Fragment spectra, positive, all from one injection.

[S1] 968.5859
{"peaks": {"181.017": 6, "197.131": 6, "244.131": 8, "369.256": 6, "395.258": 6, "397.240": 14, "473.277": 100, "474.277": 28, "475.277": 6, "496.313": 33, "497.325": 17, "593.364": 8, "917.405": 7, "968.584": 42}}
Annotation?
Tentative composition C49H78N9O11+. Estimated probability 0.75. tR 258 s.
Fragment ions: 968.584 C49H78N9O11+ precursor; 397.240 C14H33N6O7+; 395.258 C26H35O3+; 244.131 C11H14N7+

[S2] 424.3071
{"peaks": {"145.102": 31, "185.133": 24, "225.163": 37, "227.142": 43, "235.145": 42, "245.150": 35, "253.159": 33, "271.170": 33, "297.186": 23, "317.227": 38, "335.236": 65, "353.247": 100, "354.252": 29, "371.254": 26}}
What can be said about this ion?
[M+NH4]+ of C24H38O5; best candidate, uncertain: 7-Ketodeoxycholic acid, CC(CCC(=O)O)C1CCC2C3C(=O)CC4CC(O)CCC4(C)C3CC(O)C12C. tR 295 s.

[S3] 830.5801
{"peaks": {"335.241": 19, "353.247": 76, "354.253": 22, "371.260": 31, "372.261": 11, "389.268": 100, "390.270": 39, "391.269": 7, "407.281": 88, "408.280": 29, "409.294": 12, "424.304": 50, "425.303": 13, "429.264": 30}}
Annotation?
Likely 3-alpha-7-beta-12-keto, CC(CCC(=O)O)C1CCC2C3C(O)CC4CC(O)CCC4(C)C3CC(=O)C12C (C24H38O5, [2M+NH4]+). Class: Steroids and steroid derivatives. Another ion of the same compound would help confirm this. Estimated probability 0.74. tR 296 s.
Fragment ions: 429.264 C26H37O5+; 425.303 C28H41O3+; 424.304 C24H42NO5+; 409.294 C24H41O5+; 408.280 C31H36+•; 407.281 C24H39O5+; 391.269 C20H39O7+; 389.268 C24H37O4+; 371.260 C27H33N+•; 353.247 C24H33O2+

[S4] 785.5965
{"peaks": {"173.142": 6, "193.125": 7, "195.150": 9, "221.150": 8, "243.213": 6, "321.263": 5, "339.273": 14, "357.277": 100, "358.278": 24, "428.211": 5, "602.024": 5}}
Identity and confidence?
Tentative composition C48H81O8+. Another ion of the same compound would help confirm this. tR 365 s.

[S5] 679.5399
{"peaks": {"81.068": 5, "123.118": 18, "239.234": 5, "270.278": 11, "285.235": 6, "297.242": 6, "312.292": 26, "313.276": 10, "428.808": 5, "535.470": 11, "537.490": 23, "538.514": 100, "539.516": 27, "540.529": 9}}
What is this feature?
Tentative composition C36H76N2O7P+. tR 570 s.

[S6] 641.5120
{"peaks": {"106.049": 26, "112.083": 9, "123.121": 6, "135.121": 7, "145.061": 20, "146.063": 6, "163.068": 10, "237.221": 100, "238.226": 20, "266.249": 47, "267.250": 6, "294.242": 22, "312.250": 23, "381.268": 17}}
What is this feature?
Tentative composition C36H69N2O7+. This spectrum alone may not be enough to confirm it. Estimated probability 0.72. tR 647 s.
Fragment ions: 294.242 C18H32NO2+; 237.221 C16H29O+; 145.061 C5H9N2O3+; 106.049 C3H8NO3+

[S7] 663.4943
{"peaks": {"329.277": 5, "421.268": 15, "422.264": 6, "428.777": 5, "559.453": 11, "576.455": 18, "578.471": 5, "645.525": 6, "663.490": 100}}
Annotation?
Tentative composition C36H68N2NaO7+. This spectrum alone may not be enough to confirm it. tR 647 s.

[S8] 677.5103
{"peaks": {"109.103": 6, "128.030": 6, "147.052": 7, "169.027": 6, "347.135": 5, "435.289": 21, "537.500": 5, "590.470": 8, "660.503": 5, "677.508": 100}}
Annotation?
Tentative composition C37H70N2NaO7+. tR 662 s.

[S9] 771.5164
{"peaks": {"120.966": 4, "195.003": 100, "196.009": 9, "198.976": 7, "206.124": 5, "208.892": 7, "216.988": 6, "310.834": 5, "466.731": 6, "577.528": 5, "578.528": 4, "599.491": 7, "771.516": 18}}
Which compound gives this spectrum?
C40H77NaO10P+; most likely C40H77O10P as [M+Na]+. No structure assigned. Class: Glycerophospholipids. Estimated probability 0.84. tR 789 s.
Fragment ions: 771.516 C40H77NaO10P+ precursor; 216.988 C5H7NaO6P+; 198.976 C5H5NaO5P+; 195.003 C3H9NaO6P+

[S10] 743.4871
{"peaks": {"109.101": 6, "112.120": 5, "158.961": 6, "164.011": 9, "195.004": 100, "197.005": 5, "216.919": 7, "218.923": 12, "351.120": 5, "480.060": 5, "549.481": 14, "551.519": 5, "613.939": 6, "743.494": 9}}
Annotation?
C38H73NaO10P+; most likely C38H73O10P as [M+Na]+. No structure assigned. Estimated probability 0.71. tR 790 s.
Fragment ions: 197.005 C6H6NaO6+; 195.004 C3H9NaO6P+; 109.101 C8H13+

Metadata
Instrument: maXis
Sample metadata: time: 24 h; treatment: Cholic acid; setting: bioreactor
Data set: Bile Acid Bioreactor Samples
